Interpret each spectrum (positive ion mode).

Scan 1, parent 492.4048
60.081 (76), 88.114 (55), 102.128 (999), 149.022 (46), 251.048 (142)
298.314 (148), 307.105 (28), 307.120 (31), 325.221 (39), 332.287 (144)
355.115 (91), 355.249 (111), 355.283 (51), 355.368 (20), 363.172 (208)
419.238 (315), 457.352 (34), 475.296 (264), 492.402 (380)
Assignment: Tentative composition C30H54NO4+. This scan alone may not settle the call. Retention time: 221 s.

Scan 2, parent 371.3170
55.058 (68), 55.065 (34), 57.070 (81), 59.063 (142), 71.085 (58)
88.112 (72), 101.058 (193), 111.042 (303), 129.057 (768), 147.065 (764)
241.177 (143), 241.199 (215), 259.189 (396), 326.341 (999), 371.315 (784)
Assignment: The ion is C22H43O4+. This scan alone may not settle the call. Retention time: 256 s.

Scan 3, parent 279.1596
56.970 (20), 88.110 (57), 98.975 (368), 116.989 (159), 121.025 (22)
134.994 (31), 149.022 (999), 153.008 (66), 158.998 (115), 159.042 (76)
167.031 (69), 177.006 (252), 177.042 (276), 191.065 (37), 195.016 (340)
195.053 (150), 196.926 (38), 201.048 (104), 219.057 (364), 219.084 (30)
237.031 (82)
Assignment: The ion is C16H23O4+. Some main peaks are unassigned, so the spectrum may be mixed. Retention time: 248 s.

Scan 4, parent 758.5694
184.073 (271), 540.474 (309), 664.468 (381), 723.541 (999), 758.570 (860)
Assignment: Tentative composition C42H81NO8P+. This scan alone may not settle the call. Retention time: 321 s.

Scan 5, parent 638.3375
215.144 (41) = C15H19O+, 223.052 (89) = C11H12O3P+, 271.207 (103) = C19H27O+, 279.115 (120), 297.126 (20)
335.178 (164), 397.062 (44) = C17H19O7P2+, 433.156 (30), 453.124 (181) = C21H27O7P2+, 509.185 (503) = C25H35O7P2+
565.248 (513) = C29H43O7P2+ (C4H11N lost), 619.325 (30), 621.309 (999) = C33H51O7P2+ (NH3 lost), 622.359 (66), 622.576 (22)
622.732 (28), 622.770 (30), 622.937 (75), 623.132 (55), 623.319 (42)
623.526 (30), 638.336 (141) = C33H54NO7P2+ (precursor)
Assignment: Tentative composition C33H54NO7P2+. Confidence 0.59. Retention time: 282 s.
Possible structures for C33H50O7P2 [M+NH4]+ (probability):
  39% CC(C)(C)c1ccc(OP2OCC3(CO2)COP(=O)(Oc2ccc(C(C)(C)C)cc2C(C)(C)C)OC3)c(C(C)(C)C)c1
  61% something else

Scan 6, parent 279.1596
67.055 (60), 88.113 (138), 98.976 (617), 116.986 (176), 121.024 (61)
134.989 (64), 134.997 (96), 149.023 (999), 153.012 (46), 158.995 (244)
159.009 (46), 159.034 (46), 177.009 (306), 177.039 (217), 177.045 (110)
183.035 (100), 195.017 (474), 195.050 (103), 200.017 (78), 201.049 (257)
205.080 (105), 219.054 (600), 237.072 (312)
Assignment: The ion is C16H23O4+. Possibly formed in the source. Some main peaks are unassigned, so the spectrum may be mixed. Retention time: 222 s.

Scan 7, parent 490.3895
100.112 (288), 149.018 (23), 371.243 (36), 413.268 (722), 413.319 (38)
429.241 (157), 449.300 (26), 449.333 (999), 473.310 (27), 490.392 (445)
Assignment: The ion is C30H52NO4+. This scan alone may not settle the call. Some main peaks are unassigned, so the spectrum may be mixed. Retention time: 249 s.

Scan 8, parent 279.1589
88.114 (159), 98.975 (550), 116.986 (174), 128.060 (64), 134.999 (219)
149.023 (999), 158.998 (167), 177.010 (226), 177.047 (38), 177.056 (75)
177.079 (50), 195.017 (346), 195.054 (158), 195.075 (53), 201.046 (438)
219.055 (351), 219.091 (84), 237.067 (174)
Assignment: Tentative composition C16H23O4+. Some main peaks are unassigned, so the spectrum may be mixed. Retention time: 309 s.

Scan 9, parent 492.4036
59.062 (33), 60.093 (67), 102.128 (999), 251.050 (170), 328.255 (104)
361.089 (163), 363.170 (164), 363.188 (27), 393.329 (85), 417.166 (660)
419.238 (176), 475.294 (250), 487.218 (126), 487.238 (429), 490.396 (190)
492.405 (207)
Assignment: [M+H]+ of C30H53NO4; a weak lead is CCCCCCNC(=O)CCC(C)C1CCC2C3C(O)CC4CC(O)CCC4(C)C3CC(O)C12C or something close to it. Some main peaks are unassigned, so the spectrum may be mixed. Retention time: 313 s.

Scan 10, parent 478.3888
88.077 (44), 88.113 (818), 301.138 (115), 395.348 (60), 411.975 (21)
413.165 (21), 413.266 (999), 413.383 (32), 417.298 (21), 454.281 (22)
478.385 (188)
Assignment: Tentative composition C29H52NO4+. This scan alone may not settle the call. Some main peaks are unassigned, so the spectrum may be mixed. Retention time: 320 s.

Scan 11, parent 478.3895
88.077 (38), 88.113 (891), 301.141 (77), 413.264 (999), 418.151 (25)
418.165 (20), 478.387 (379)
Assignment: Tentative composition C29H52NO4+. This scan alone may not settle the call. Retention time: 310 s.

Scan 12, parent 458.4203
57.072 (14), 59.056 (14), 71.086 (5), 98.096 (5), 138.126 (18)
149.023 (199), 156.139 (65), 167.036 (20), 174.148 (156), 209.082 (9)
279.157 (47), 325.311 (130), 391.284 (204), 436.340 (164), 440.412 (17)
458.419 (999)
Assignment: C27H56NO4+; most likely C27H55NO4 as [M+H]+. No structure assigned. Retention time: 317 s.

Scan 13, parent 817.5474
163.111 (89), 179.106 (45) = C11H15O2+, 184.073 (117) = C7H10N3O3+, 219.173 (205), 364.187 (35) = C18H26N3O5+
470.225 (101), 526.291 (64) = C29H40N3O6+, 576.274 (135) = C32H38N3O7+, 582.356 (20), 632.333 (223) = C36H46N3O7+
675.424 (18), 675.541 (154), 688.396 (531) = C40H54N3O7+, 698.521 (16), 731.496 (16)
744.461 (169) = C44H62N3O7+ (C4H11N lost), 758.570 (658), 800.523 (118) = C48H70N3O7+ (NH3 lost), 817.547 (999) = C48H73N4O7+ (precursor)
Assignment: Tentative composition C48H73N4O7+. This scan alone may not settle the call. Confidence 0.71. Retention time: 308 s.

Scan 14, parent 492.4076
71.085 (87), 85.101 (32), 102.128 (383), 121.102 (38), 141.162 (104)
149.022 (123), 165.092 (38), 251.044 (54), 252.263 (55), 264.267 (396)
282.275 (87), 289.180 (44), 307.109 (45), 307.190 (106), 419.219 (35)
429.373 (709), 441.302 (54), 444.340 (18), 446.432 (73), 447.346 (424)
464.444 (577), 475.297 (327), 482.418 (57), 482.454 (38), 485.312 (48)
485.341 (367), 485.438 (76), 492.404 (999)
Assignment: By mass alone: 121.102 C9H13+, 102.128 C6H16N+, 71.085 C5H11+. Retention time: 333 s.

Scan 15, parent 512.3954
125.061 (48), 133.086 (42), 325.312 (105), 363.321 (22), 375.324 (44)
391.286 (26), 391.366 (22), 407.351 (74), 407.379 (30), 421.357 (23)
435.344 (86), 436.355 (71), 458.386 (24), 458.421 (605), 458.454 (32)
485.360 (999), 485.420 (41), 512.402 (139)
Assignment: The ion is C29H54NO6+. This scan alone may not settle the call. Some main peaks are unassigned, so the spectrum may be mixed. Retention time: 307 s.

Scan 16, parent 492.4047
60.082 (27), 60.088 (28), 101.110 (36), 102.127 (999) = C6H16N+, 149.021 (66)
150.024 (50), 151.023 (76), 151.034 (33), 167.033 (59) = C8H7O4+, 169.042 (24)
251.045 (29), 307.108 (56), 363.162 (26), 363.181 (69), 374.294 (35)
381.303 (89) = C23H41O4+, 381.381 (147), 394.300 (198), 419.236 (74), 475.296 (188)
492.399 (199) = C30H54NO4+ (precursor)
Assignment: Tentative composition C30H54NO4+. This scan alone may not settle the call. Confidence 0.77. Retention time: 233 s.

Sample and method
Species: Mus musculus
Study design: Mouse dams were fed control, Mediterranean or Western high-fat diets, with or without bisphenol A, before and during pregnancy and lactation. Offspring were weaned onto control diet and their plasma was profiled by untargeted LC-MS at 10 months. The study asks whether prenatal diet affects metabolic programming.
Sample metadata: treatment: maternal Western diet plus BPA; material: plasma; time: 10 months
Study: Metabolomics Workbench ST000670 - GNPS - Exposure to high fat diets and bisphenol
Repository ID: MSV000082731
